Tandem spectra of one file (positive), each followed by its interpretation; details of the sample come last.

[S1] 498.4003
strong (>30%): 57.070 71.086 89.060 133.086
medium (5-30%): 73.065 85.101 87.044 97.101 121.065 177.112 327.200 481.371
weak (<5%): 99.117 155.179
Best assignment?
Fragments: 177.112 C8H17O4+, 133.086 C6H13O3+, 89.060 C4H9O2+, 85.101 C6H13+, 71.086 C5H11+, 57.070 C4H9+. Tentatively CCCCCCCCCCCOCCOCCOCCOCCOCCOCCOCCO or a related isomer (C25H52O8, [M+NH4]+). Class: Organooxygen compounds. (p = 0.52). Eluted at 389 s.
Candidates for C25H52O8 [M+NH4]+, with the chance of each: CCCCCCCCCCOCC(C)OCCOCCOCCOCCOCCOCCO 0.30 | CCCCCCCCCCCOCCOCCOCCOCCOCCOCCOCCO 0.12 | none of these 0.58

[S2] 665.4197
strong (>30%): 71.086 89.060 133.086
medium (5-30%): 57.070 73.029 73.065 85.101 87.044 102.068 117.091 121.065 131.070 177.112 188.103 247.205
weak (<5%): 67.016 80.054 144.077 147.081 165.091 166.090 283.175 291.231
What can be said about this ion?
By mass alone: 133.086 C6H13O3+, 89.060 C4H9O2+, 87.044 C4H7O2+, 85.101 C6H13+, 71.086 C5H11+. Possible markers: 133.086 (polyethylene glycol unit), 89.060 (polyethylene glycol unit). No confident formula. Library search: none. Eluted at 389 s.

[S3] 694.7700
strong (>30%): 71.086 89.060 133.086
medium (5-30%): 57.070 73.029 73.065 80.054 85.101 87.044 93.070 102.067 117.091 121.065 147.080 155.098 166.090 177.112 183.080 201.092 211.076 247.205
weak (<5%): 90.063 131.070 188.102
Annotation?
By mass alone: 133.086 C6H13O3+, 121.065 C8H9O+, 89.060 C4H9O2+, 87.044 C4H7O2+, 71.086 C5H11+. Possible markers: 133.086 (polyethylene glycol unit), 89.060 (polyethylene glycol unit). No confident formula. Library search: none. Eluted at 390 s.

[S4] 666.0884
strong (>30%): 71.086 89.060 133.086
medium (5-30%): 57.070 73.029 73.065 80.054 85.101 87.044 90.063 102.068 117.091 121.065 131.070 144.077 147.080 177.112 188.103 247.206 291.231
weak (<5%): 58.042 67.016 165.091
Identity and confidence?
By mass alone: 133.086 C6H13O3+, 89.060 C4H9O2+, 87.044 C4H7O2+, 71.086 C5H11+, 57.070 C4H9+. Possible markers: 133.086 (polyethylene glycol unit), 89.060 (polyethylene glycol unit). No confident formula. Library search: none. Eluted at 390 s.

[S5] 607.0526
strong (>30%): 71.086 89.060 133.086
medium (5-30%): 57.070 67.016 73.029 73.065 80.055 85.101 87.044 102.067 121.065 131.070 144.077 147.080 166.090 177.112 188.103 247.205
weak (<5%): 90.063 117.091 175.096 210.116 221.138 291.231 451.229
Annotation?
By mass alone: 133.086 C6H13O3+, 89.060 C4H9O2+, 87.044 C4H7O2+, 85.101 C6H13+, 71.086 C5H11+. Possible markers: 133.086 (polyethylene glycol unit), 89.060 (polyethylene glycol unit). No confident formula. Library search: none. Eluted at 390 s.

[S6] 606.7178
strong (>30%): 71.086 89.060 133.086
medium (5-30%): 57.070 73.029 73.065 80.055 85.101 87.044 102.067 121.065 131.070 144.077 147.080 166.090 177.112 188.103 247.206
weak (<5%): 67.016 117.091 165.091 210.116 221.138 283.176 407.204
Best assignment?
By mass alone: 133.086 C6H13O3+, 89.060 C4H9O2+, 87.044 C4H7O2+, 85.101 C6H13+, 71.086 C5H11+. Possible markers: 133.086 (polyethylene glycol unit), 89.060 (polyethylene glycol unit). No confident formula. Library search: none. Eluted at 390 s.

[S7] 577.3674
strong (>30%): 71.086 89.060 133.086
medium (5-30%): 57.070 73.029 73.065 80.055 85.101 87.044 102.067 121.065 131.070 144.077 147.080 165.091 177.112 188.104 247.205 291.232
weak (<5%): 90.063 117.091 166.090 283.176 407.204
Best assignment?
By mass alone: 133.086 C6H13O3+, 89.060 C4H9O2+, 87.044 C4H7O2+, 85.101 C6H13+, 71.086 C5H11+. Possible markers: 133.086 (polyethylene glycol unit), 89.060 (polyethylene glycol unit). No confident formula. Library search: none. Eluted at 391 s.

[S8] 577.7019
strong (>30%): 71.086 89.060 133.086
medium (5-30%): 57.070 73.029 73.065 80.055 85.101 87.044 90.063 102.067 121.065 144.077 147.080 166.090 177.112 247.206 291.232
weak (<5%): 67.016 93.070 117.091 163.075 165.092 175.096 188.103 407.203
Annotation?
By mass alone: 133.086 C6H13O3+, 89.060 C4H9O2+, 85.101 C6H13+, 71.086 C5H11+, 57.070 C4H9+. Possible markers: 133.086 (polyethylene glycol unit), 89.060 (polyethylene glycol unit). No confident formula. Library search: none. Eluted at 391 s.

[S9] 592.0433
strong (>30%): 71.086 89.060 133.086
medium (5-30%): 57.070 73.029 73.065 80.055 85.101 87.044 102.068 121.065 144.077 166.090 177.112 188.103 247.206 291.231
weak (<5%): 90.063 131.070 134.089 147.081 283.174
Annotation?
By mass alone: 133.086 C6H13O3+, 89.060 C4H9O2+, 87.044 C4H7O2+, 85.101 C6H13+, 71.086 C5H11+. Possible markers: 133.086 (polyethylene glycol unit), 89.060 (polyethylene glycol unit). No confident formula. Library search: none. Eluted at 391 s.

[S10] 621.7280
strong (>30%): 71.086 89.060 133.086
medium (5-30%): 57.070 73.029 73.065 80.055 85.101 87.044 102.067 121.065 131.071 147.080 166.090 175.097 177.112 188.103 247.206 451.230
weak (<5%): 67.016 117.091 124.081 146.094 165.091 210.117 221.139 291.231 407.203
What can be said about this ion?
By mass alone: 133.086 C6H13O3+, 89.060 C4H9O2+, 87.044 C4H7O2+, 85.101 C6H13+, 71.086 C5H11+. Possible markers: 133.086 (polyethylene glycol unit), 89.060 (polyethylene glycol unit). No confident formula. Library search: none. Eluted at 392 s.

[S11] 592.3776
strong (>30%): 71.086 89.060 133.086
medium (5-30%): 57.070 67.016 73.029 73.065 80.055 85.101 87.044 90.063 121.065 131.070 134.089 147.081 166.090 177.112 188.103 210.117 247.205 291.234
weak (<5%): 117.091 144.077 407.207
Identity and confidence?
By mass alone: 133.086 C6H13O3+, 89.060 C4H9O2+, 87.044 C4H7O2+, 85.101 C6H13+, 71.086 C5H11+. Possible markers: 133.086 (polyethylene glycol unit), 89.060 (polyethylene glycol unit). No confident formula. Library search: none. Eluted at 392 s.

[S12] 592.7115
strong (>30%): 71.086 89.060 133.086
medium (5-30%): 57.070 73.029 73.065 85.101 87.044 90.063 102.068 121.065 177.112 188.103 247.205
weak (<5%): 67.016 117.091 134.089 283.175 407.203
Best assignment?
By mass alone: 133.086 C6H13O3+, 89.060 C4H9O2+, 85.101 C6H13+, 71.086 C5H11+, 57.070 C4H9+. Possible markers: 133.086 (polyethylene glycol unit), 89.060 (polyethylene glycol unit). No confident formula. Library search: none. Eluted at 392 s.

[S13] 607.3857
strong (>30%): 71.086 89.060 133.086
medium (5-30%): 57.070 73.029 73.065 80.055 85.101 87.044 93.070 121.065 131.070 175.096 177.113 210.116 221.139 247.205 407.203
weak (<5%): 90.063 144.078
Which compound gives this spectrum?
By mass alone: 133.086 C6H13O3+, 89.060 C4H9O2+, 87.044 C4H7O2+, 71.086 C5H11+, 57.070 C4H9+. Possible markers: 133.086 (polyethylene glycol unit), 89.060 (polyethylene glycol unit). Candidate ion formulas, none certain: C34H55O9+, score 0.13. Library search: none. Eluted at 393 s.

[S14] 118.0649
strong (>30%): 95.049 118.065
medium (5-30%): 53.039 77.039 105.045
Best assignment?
Assigned ions: 77.039 C6H5+, 53.039 C4H5+. Ion formula probably C8H8N+. Eluted at 394 s.

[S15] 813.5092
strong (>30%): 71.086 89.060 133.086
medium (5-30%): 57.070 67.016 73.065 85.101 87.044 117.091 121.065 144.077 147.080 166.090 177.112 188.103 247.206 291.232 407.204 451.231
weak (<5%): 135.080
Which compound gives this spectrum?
By mass alone: 133.086 C6H13O3+, 89.060 C4H9O2+, 87.044 C4H7O2+, 85.101 C6H13+, 71.086 C5H11+. Possible markers: 133.086 (polyethylene glycol unit), 89.060 (polyethylene glycol unit). No confident formula. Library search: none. Eluted at 395 s.

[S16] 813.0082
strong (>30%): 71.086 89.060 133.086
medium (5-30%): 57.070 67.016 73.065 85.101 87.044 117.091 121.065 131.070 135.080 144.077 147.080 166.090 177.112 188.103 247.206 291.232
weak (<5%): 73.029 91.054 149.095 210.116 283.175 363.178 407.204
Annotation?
By mass alone: 133.086 C6H13O3+, 89.060 C4H9O2+, 87.044 C4H7O2+, 85.101 C6H13+, 71.086 C5H11+. Possible markers: 133.086 (polyethylene glycol unit), 89.060 (polyethylene glycol unit). No confident formula. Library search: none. Eluted at 395 s.

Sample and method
Instrument: Q Exactive
Study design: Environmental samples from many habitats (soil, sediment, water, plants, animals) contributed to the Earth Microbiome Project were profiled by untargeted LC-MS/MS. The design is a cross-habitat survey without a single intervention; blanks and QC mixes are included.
Run type: blank
Method: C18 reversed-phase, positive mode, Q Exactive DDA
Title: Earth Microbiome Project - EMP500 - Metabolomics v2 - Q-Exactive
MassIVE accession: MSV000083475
